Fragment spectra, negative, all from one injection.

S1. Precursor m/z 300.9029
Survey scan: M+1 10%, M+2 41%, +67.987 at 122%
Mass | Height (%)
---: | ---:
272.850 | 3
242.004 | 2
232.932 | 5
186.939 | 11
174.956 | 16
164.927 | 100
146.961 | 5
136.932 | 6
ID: Reads as inorganic or metal-containing ion. RT = 0.4 min CE 25.

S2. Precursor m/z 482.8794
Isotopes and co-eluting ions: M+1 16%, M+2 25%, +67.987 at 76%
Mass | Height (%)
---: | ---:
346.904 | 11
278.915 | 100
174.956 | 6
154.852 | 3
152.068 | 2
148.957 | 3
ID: Reads as inorganic or metal-containing ion. RT = 0.4 min CE 25.

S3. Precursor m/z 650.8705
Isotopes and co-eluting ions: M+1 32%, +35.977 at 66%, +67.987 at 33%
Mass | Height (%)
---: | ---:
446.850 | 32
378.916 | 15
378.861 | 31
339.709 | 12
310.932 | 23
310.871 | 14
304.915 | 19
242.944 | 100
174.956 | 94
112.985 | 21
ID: Reads as inorganic or metal-containing ion. RT = 0.4 min CE 25.

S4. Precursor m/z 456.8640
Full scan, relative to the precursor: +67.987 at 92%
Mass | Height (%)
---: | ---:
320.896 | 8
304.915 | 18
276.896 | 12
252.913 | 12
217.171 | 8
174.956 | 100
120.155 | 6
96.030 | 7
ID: Reads as inorganic or metal-containing ion. RT = 0.3 min CE 25.

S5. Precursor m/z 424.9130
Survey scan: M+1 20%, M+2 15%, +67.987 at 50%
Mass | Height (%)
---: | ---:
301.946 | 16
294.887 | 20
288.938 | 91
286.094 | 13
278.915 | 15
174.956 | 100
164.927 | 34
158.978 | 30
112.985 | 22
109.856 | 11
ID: Reads as inorganic or metal-containing ion. RT = 0.4 min CE 25.

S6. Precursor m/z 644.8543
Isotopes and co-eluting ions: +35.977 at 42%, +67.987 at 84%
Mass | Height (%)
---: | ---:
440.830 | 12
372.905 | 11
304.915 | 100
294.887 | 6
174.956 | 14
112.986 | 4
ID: Reads as inorganic or metal-containing ion. RT = 0.3 min CE 25.

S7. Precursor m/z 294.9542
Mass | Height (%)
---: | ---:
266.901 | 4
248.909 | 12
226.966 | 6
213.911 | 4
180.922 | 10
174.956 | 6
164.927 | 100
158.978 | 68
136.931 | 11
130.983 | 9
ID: Reads as inorganic or metal-containing ion. The spectrum may be mixed. RT = 0.4 min CE 25.

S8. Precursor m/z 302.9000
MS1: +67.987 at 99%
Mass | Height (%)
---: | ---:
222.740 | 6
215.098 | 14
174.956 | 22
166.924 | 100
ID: Reads as inorganic or metal-containing ion. RT = 0.4 min CE 25.

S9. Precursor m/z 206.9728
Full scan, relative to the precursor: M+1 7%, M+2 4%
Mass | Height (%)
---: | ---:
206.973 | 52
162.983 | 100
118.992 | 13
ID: Reads as inorganic or metal-containing ion. A better scan would help confirm this. RT = 0.4 min CE 25.

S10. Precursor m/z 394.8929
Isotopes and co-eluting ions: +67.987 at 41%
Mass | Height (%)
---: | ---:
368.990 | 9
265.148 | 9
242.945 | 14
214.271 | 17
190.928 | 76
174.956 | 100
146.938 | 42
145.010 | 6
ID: Reads as inorganic or metal-containing ion. RT = 0.4 min CE 25.

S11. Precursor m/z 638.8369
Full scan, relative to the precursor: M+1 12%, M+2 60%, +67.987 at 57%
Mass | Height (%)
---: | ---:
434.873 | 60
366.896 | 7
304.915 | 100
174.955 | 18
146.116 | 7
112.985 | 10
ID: Reads as inorganic or metal-containing ion. RT = 0.3 min CE 25.

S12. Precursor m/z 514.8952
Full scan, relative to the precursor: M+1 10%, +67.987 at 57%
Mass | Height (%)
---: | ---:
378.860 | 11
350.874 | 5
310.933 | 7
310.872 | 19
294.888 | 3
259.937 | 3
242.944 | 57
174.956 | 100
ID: Reads as inorganic or metal-containing ion. RT = 0.4 min CE 25.

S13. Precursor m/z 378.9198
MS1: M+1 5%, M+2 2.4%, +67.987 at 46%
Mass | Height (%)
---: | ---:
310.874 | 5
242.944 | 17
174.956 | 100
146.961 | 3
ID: Reads as inorganic or metal-containing ion. RT = 0.4 min CE 25.

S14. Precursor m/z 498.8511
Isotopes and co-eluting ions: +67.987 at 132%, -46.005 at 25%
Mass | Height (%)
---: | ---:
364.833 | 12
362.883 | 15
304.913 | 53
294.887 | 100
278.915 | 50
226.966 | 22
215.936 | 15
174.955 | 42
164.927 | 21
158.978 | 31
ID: Reads as inorganic or metal-containing ion. RT = 0.4 min CE 25.

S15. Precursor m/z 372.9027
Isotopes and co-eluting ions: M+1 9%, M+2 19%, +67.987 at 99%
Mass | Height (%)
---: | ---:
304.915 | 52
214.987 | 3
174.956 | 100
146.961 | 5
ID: Reads as inorganic or metal-containing ion. RT = 0.4 min CE 25.

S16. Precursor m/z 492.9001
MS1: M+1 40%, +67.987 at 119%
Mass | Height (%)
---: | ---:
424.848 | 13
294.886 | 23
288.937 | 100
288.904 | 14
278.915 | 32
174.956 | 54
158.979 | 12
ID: Reads as inorganic or metal-containing ion. RT = 0.3 min CE 25.

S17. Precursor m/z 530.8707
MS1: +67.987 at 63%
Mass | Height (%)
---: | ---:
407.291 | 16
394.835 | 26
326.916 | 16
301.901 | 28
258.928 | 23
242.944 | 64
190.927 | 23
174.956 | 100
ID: Reads as inorganic or metal-containing ion. RT = 0.4 min CE 25.

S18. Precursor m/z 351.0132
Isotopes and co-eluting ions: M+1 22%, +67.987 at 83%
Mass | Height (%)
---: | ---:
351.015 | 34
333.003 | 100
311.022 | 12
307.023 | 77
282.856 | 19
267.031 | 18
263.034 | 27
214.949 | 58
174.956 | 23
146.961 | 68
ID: C16H8NaO8-; most likely C16H10O8 as [M+Na-2H]-. No structure assigned. Likely class: Carboxylic acids and derivatives. This ion alone may not settle the call. RT = 0.4 min CE 25.
Peak formulas, by exact mass: m/z 351.015 precursor; m/z 307.023 C15H8NaO6- loss of CO2; m/z 263.034 C14H8NaO4- loss of C2O4

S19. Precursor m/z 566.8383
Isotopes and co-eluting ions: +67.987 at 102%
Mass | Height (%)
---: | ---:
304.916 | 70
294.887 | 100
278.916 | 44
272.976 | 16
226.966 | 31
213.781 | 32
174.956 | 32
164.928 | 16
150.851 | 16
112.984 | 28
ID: Reads as inorganic or metal-containing ion. RT = 0.4 min CE 25.

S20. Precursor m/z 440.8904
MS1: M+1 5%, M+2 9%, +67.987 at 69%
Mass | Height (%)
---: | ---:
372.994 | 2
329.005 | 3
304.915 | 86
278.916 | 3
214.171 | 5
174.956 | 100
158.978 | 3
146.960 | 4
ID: Reads as inorganic or metal-containing ion. A better scan would help confirm this. RT = 0.4 min CE 25.

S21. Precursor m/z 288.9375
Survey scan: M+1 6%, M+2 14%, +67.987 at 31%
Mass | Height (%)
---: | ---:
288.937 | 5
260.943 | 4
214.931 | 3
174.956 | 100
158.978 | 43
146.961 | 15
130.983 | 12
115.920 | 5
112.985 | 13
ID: Reads as inorganic or metal-containing ion. RT = 0.4 min CE 25.

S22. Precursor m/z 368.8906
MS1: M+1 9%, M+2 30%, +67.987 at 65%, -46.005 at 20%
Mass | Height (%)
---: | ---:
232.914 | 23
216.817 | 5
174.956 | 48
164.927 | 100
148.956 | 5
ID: Reads as inorganic or metal-containing ion. RT = 0.4 min CE 25.

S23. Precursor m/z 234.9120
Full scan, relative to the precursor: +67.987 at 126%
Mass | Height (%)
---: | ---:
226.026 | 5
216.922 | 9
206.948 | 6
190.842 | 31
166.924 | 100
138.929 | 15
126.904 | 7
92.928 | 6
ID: Reads as inorganic or metal-containing ion. RT = 0.3 min CE 25.

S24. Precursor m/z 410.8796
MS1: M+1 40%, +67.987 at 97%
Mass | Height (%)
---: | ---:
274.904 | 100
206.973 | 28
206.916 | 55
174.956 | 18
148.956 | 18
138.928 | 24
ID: Reads as inorganic or metal-containing ion. RT = 0.3 min CE 25.

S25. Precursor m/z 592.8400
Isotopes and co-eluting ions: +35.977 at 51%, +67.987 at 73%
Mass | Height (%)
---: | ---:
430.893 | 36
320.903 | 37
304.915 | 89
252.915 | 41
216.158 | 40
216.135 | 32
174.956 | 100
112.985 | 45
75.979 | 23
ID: Reads as inorganic or metal-containing ion. RT = 0.4 min CE 25.

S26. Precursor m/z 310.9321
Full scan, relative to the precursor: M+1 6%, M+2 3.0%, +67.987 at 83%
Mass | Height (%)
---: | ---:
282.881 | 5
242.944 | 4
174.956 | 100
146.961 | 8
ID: Reads as inorganic or metal-containing ion. RT = 0.4 min CE 25.

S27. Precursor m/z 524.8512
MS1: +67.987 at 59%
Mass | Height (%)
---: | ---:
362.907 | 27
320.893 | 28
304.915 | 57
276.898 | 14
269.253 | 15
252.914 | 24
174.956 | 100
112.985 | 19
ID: Reads as inorganic or metal-containing ion. RT = 0.3 min CE 25.

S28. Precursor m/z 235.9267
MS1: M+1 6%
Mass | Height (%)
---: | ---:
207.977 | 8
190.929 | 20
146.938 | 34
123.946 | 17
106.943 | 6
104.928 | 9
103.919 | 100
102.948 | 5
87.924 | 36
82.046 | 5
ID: Reads as inorganic or metal-containing ion. RT = 0.4 min CE 25.

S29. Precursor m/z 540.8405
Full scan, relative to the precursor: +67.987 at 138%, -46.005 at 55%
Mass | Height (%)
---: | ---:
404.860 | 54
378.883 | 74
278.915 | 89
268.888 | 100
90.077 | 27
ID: Reads as inorganic or metal-containing ion. RT = 0.4 min CE 25.

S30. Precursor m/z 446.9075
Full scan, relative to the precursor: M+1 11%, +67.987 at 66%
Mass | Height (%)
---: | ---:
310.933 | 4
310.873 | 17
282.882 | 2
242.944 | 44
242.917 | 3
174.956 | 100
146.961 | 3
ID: Reads as inorganic or metal-containing ion. RT = 0.4 min CE 25.

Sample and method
Species: Homo sapiens
Acquired on: ABI Sciex 6600 TripleTOF
Strain: PLC/PRF/5 (PLC) hepatocellular carcinoma cell line
Genotype: circLARP2 knockout
Material: Cultured cells
This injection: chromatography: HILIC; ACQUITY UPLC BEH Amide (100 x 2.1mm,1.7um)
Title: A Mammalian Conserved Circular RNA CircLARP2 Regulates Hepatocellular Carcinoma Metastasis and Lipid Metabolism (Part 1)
